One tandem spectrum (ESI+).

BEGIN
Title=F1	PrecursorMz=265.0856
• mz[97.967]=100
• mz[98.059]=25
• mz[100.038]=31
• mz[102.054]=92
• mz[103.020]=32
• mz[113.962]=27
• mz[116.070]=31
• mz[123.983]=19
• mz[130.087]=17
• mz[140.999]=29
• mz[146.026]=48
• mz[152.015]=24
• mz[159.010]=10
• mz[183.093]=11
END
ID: Fragments with one fitting formula: 116.070 C5H10NO2+, 102.054 C4H8NO2+. Formula: undetermined. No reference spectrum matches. Elutes at 119 s.

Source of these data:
Organism: Photorhabdus or Xenorhabdus
Instrument: impact
Preparation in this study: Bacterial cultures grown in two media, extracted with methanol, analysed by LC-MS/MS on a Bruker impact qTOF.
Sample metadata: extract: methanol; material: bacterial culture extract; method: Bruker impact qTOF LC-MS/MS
Study: PhotoXeno Thai screen
Keywords: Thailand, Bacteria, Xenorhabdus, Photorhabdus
